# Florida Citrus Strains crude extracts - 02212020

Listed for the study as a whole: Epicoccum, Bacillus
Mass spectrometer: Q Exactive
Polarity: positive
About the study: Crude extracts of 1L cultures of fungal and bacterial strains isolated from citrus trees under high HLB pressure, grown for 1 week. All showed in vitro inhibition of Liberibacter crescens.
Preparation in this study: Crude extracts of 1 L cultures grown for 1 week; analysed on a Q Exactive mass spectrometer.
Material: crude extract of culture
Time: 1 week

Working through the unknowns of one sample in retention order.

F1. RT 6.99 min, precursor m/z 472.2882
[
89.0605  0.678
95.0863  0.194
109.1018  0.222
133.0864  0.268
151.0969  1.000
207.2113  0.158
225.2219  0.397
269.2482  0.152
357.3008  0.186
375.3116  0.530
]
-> Small ions: 133.0864 C6H13O3+, 109.1018 C8H13+, 95.0863 C7H11+, 89.0605 C4H9O2+. No confident formula. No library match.

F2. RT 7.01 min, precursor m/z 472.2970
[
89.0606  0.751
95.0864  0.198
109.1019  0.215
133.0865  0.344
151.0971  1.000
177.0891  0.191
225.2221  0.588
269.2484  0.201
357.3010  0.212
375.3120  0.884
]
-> Small ions: 133.0865 C6H13O3+, 109.1019 C8H13+, 95.0864 C7H11+, 89.0606 C4H9O2+. No confident formula. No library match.

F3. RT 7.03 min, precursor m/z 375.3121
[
81.0708  0.421 C6H9+
89.0606  1.000
95.0864  0.624 C7H11+
109.1019  0.587 C8H13+
123.0812  0.312 C8H11O+
123.1175  0.389 C9H15+
133.0865  0.283
151.0971  0.696 C6H15O4+
225.2220  0.249 C15H29O+
317.2097  0.509
]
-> Ion formula probably C21H43O5+. This ion alone may not settle the call. Confidence 0.89.

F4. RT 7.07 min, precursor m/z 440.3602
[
85.1021  0.420 C6H13+
89.0606  0.866 C4H9O2+
109.1020  0.342 C8H13+
115.1125  0.378 C7H15O+
123.0812  0.438 C8H11O+
133.0866  0.562 C6H13O3+
173.1544  0.642 C10H21O2+
177.0892  1.000
207.0999  0.625
423.3317  0.345
]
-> Ion C22H50NO7+, likely [M+NH4]+ of C22H46O7; structure open. Class: Organooxygen compounds. A better scan would help confirm this. Confidence 0.92.
Candidates for C22H46O7 [M+NH4]+, with the chance of each: CCCCCCCCCCOCCOCCOCCOCCOCCOCCO 0.41; CC(C)CCCCCCCOCCOCCOCCOCCOCCOCCO 0.05; other 0.54

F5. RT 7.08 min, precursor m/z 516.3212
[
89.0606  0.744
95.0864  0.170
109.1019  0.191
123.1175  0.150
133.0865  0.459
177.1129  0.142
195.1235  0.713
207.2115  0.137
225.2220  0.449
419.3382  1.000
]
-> Small ions: 133.0865 C6H13O3+, 123.1175 C9H15+, 109.1019 C8H13+, 95.0864 C7H11+, 89.0606 C4H9O2+. No confident formula. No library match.

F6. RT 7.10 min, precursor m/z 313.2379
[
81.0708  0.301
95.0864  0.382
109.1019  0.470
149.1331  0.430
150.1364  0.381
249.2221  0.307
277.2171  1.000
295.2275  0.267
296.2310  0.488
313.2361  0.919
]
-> Mass differences fit H2O to 295.2275, 2 H2O to 277.2171, CH2O2 + H2O to 249.2221. Small ions: 149.1331 C11H17+, 109.1019 C8H13+, 95.0864 C7H11+, 81.0708 C6H9+. No confident formula. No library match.

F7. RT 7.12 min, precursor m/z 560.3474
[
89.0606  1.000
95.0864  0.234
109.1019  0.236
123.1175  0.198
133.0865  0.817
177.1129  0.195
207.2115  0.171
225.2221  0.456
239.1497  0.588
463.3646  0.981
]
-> Small ions: 133.0865 C6H13O3+, 123.1175 C9H15+, 109.1019 C8H13+, 95.0864 C7H11+, 89.0606 C4H9O2+. Tentative formulas, best first: C27H51N3O7P+ (97% of fragment height). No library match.

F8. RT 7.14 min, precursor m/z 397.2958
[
81.0708  0.286 C6H9+
95.0864  0.459 C7H11+
107.0863  0.258 C8H11+
109.1020  0.609 C8H13+
121.1020  0.303 C9H13+
123.0812  0.367 C8H11O+
123.1175  0.325 C9H15+
343.2641  0.307
361.2744  0.744
397.2940  1.000 precursor
]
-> Ion C21H42NaO5+, likely [M+Na]+ of C21H42O5; structure open. This ion alone may not settle the call. Confidence 0.78.

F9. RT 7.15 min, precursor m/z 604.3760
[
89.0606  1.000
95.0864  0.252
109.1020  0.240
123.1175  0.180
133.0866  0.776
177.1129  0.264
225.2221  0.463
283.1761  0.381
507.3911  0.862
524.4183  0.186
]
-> Mass differences fit SO3 to 524.4183. Small ions: 133.0866 C6H13O3+, 123.1175 C9H15+, 109.1020 C8H13+, 95.0864 C7H11+, 89.0606 C4H9O2+. No confident formula. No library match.

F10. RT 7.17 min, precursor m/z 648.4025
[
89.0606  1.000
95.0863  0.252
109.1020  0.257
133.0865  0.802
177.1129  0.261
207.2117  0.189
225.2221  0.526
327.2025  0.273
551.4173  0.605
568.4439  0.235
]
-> Small ions: 133.0865 C6H13O3+, 109.1020 C8H13+, 95.0863 C7H11+, 89.0606 C4H9O2+. No confident formula. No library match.

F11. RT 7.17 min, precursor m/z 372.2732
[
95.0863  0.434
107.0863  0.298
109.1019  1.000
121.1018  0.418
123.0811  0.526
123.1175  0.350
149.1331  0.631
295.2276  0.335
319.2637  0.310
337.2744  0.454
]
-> Small ions: 149.1331 C11H17+, 123.1175 C9H15+, 123.0811 C8H11O+, 121.1018 C9H13+, 109.1019 C8H13+, 107.0863 C8H11+, 95.0863 C7H11+. Tentative formulas, best first: C18H39NNaO5+ (89% of fragment height). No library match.

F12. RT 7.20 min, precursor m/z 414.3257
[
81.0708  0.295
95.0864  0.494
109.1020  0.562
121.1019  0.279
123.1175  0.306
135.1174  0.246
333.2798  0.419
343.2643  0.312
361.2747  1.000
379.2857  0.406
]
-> Small ions: 135.1174 C10H15+, 123.1175 C9H15+, 121.1019 C9H13+, 109.1020 C8H13+, 95.0864 C7H11+, 81.0708 C6H9+. No confident formula. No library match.

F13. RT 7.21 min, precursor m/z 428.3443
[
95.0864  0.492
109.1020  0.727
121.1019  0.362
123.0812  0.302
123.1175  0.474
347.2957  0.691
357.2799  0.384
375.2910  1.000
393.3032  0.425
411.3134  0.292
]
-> Small ions: 123.1175 C9H15+, 123.0812 C8H11O+, 121.1019 C9H13+, 109.1020 C8H13+, 95.0864 C7H11+. No confident formula. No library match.

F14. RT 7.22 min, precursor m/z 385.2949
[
83.0864  0.354 C6H11+
95.0864  0.531 C7H11+
97.1020  0.311 C7H13+
109.1020  1.000 C8H13+
111.0448  0.323 C6H7O2+
121.1019  0.389 C9H13+
123.1175  0.770 C9H15+
321.2799  0.480 C21H37O2+
331.2641  0.345 C22H35O2+
350.2783  0.379
]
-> Ion C22H41O5+, likely [M+H]+ of C22H40O5; structure open. Confidence 0.86.

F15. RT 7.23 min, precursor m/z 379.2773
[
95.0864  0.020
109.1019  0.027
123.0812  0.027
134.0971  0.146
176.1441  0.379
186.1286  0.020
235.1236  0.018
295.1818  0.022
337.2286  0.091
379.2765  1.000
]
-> Small ions: 134.0971 C9H12N+, 123.0812 C8H11O+, 109.1019 C8H13+, 95.0864 C7H11+. Tentative formulas, best first: C25H35N2O+ (96% of fragment height). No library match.

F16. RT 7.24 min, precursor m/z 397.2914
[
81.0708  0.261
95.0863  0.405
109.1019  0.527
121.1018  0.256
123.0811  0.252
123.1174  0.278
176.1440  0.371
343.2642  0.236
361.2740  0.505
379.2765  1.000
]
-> Small ions: 123.1174 C9H15+, 123.0811 C8H11O+, 121.1018 C9H13+, 109.1019 C8H13+, 95.0863 C7H11+, 81.0708 C6H9+. No confident formula. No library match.

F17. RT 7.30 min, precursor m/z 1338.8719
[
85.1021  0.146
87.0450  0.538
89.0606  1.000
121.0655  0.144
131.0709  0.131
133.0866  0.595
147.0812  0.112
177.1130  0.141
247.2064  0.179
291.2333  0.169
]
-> Small ions: 133.0866 C6H13O3+, 131.0709 C6H11O3+, 121.0655 C8H9O+, 89.0606 C4H9O2+, 87.0450 C4H7O2+, 85.1021 C6H13+. No confident formula. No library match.

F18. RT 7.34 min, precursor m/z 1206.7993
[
85.1021  0.144 C6H13+
87.0450  0.443 C4H7O2+
89.0606  1.000 C4H9O2+
121.0655  0.131 C8H9O+
131.0709  0.111 C6H11O3+
133.0866  0.582 C6H13O3+
149.0968  0.109 C10H13O+
177.1131  0.145 C8H17O4+
247.2065  0.184 C17H27O+
291.2325  0.169 C19H31O2+
]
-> [M+NH4]+ of C59H112O23; best candidate, uncertain: CCCCCCCCCc1ccc(OCCOCCOCCOCCOCCOCCOCCOCCOCCOCCOCCOCCOCCOCCOCCOCCOCCOCCOCCOCCOCCOCCO)cc1. Confidence 0.70.
Candidates for C59H112O23 [M+NH4]+, with the chance of each: CCCCCCCCCc1ccc(OCCOCCOCCOCCOCCOCCOCCOCCOCCOCCOCCOCCOCCOCCOCCOCCOCCOCCOCCOCCOCCOCCO)cc1 0.70; other 0.30

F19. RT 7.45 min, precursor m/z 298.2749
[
81.0708  0.200 C6H9+
83.0864  0.195 C6H11+
95.0864  0.196 C7H11+
97.1020  0.142 C7H13+
109.1019  0.089 C8H13+
121.1018  0.184 C9H13+
135.1174  0.130 C10H15+
280.2643  0.203 C18H34NO+
281.2485  0.500 C18H33O2+
298.2750  1.000 precursor
]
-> Tentatively the lipid NAE 16:1 (C18H35NO2, [M+H]+). Confidence 0.95.

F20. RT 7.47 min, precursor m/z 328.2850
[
81.0708  0.128 C6H9+
95.0864  0.198 C7H11+
109.1020  0.148 C8H13+
121.1019  0.083 C9H13+
123.1176  0.122 C9H15+
135.1175  0.098 C10H15+
149.1331  0.079 C11H17+
275.2381  0.132 C19H31O+
293.2486  1.000 C19H33O2+
311.2591  0.333 C19H35O3+
]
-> Tentatively the lipid FA 19:2;O (C19H34O3, [M+NH4]+). Confidence 0.51.

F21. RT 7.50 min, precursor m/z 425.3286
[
81.0708  0.331 C6H9+
83.0865  0.282 C6H11+
95.0864  0.583 C7H11+
109.1019  1.000 C8H13+
121.1019  0.378 C9H13+
123.1175  0.398 C9H15+
137.0967  0.345 C9H13O+
361.3111  0.251 C24H41O2+
371.2949  0.357 C25H39O2+
389.3052  0.557
]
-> Ion C25H45O5+, likely [M+H]+ of C25H44O5; structure open. Confidence 0.83.

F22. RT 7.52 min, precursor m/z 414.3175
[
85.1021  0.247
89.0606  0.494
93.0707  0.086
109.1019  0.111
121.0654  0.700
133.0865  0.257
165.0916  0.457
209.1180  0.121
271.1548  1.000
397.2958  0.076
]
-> Small ions: 133.0865 C6H13O3+, 121.0654 C8H9O+, 109.1019 C8H13+, 93.0707 C7H9+, 89.0606 C4H9O2+, 85.1021 C6H13+. No confident formula. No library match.

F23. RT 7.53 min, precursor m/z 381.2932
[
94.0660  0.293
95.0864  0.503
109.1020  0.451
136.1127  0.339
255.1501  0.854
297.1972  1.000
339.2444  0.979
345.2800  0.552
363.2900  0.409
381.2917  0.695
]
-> Small ions: 136.1127 C9H14N+, 109.1020 C8H13+, 95.0864 C7H11+, 94.0660 C6H8N+. No confident formula. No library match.

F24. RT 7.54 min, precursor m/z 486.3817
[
81.0708  0.397 C6H9+
89.0606  0.474
95.0864  0.804 C7H11+
109.1020  1.000 C8H13+
121.0655  0.442 C8H9O+
121.1019  0.451 C9H13+
123.0812  0.411 C8H11O+
123.1176  0.632 C9H15+
315.1815  0.853 C16H27O6+
486.3832  0.528 precursor
]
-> Ion C27H52NO6+, likely [M+NH4]+ of C27H48O6; structure open. Confidence 0.89.

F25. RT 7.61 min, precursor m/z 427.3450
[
81.0708  0.438 C6H9+
83.0865  0.378 C6H11+
95.0864  0.792 C7H11+
97.1021  0.350 C7H13+
107.0863  0.315 C8H11+
109.1020  1.000 C8H13+
121.1019  0.420 C9H13+
123.1175  0.698 C9H15+
373.3107  0.308 C25H41O2+
392.3260  0.837
]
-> Ion C25H47O5+, likely [M+H]+ of C25H46O5; structure open. Confidence 0.86.

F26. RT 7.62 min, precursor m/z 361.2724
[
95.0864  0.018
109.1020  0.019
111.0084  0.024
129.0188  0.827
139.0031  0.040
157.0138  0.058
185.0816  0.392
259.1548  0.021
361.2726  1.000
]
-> The ion is C21H38NaO3+. This ion alone may not settle the call. Much of the strong signal is not assigned to this ion.

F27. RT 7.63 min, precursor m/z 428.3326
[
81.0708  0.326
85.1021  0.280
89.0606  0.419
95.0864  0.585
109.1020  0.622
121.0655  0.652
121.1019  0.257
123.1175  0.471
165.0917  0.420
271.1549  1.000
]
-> Small ions: 123.1175 C9H15+, 121.1019 C9H13+, 121.0655 C8H9O+, 109.1020 C8H13+, 95.0864 C7H11+, 89.0606 C4H9O2+, 85.1021 C6H13+, 81.0708 C6H9+. No confident formula. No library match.

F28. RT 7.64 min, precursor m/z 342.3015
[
81.0707  0.097 C6H9+
83.0863  0.066 C6H11+
95.0863  0.152 C7H11+
109.1018  0.126 C8H13+
123.1174  0.064 C9H15+
135.1173  0.080 C10H15+
261.2584  0.072 C19H33+
289.2532  0.094 C20H33O+
307.2639  1.000 C20H35O2+
325.2744  0.216 C20H37O3+
]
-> Tentatively the lipid FA 20:2;O (C20H36O3, [M+NH4]+). Confidence 0.51.

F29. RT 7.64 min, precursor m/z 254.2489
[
81.0708  0.235 C6H9+
83.0865  0.442 C6H11+
95.0864  0.237 C7H11+
97.1021  0.361 C7H13+
121.1019  0.181 C9H13+
135.1174  0.244 C10H15+
149.1331  0.182
219.2116  0.343 C16H27+
237.2220  0.293 C16H29O+
254.2486  1.000 precursor
]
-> Ion C16H32NO+, likely [M+H]+ of C16H31NO; structure open. Class: Fatty Acyls. Confidence 0.73.

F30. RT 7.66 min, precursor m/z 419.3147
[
81.0708  0.033 C6H9+
95.0864  0.055 C7H11+
109.1020  0.059 C8H13+
121.1019  0.029 C9H13+
123.1175  0.030 C9H15+
331.2983  0.176 C21H40NaO+
357.3142  0.047 C23H42NaO+
361.2726  0.031 C21H38NaO3+
401.3024  0.189
419.3174  1.000 precursor
]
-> Ion C24H44NaO4+, likely [M+Na]+ of C24H44O4; structure open. Confidence 0.98.

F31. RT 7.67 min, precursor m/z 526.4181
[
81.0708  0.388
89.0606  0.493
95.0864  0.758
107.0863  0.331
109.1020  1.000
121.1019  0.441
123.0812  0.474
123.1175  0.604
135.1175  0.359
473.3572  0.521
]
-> Small ions: 135.1175 C10H15+, 123.1175 C9H15+, 123.0812 C8H11O+, 121.1019 C9H13+, 109.1020 C8H13+, 107.0863 C8H11+, 95.0864 C7H11+, 89.0606 C4H9O2+, 81.0708 C6H9+. No confident formula. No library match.

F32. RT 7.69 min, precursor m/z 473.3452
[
89.0607  0.121
95.0864  0.093 C7H11+
109.1020  0.111 C8H13+
121.0655  0.108 C8H9O+
123.1175  0.064 C9H15+
133.0866  0.084
165.0917  0.063 C10H13O2+
315.1819  0.067
316.1852  0.109
473.3468  1.000 precursor
]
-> Ion C24H50NaO7+, likely [M+Na]+ of C24H50O7; structure open. Class: Organooxygen compounds. This ion alone may not settle the call. Confidence 0.72.

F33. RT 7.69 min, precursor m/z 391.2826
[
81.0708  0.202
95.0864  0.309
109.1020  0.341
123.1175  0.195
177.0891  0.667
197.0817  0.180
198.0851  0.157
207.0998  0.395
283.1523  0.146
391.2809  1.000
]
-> Small ions: 123.1175 C9H15+, 109.1020 C8H13+, 95.0864 C7H11+, 81.0708 C6H9+. No confident formula. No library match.

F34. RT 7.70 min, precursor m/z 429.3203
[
81.0708  0.114 C6H9+
95.0864  0.161 C7H11+
109.1020  0.163 C8H13+
121.0656  0.066 C8H9O+
121.1019  0.066 C9H13+
123.1175  0.090 C9H15+
272.1583  0.085
376.3312  0.105
394.3423  0.112
429.3208  1.000 precursor
]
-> Likely Laureth-5, CCCCCCCCCCCCOCCOCCOCCOCCOCCO or a close isomer (C22H46O6, [M+Na]+). Class: Organooxygen compounds. This ion alone may not settle the call. Confidence 0.76.
